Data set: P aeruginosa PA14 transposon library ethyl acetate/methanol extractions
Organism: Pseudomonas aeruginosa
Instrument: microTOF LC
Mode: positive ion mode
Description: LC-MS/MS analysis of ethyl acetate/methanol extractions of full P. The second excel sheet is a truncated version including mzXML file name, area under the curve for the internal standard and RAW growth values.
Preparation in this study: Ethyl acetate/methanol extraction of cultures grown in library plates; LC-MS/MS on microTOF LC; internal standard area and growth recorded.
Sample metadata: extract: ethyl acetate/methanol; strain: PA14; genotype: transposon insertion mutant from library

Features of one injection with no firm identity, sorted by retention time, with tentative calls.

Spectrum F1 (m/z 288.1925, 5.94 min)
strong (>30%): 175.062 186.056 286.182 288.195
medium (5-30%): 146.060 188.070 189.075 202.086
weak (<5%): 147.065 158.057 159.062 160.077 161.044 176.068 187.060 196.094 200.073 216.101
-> The ion is C18H26NO2+.

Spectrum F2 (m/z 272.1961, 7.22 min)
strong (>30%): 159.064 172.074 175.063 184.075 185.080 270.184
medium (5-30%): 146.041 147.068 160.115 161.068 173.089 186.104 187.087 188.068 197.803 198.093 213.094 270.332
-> Likely magnesium adduct ion: MgC13H27N3Na+. A better scan would help confirm this.

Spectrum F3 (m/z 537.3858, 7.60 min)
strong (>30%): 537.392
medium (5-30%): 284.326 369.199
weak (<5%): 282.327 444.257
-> Tentatively COc1ccc(OC)c(P(C2CCCCC2)C2CCCCC2)c1-c1c(C(C)C)cc(C(C)C)cc1C(C)C (C35H53O2P, [M+H]+).
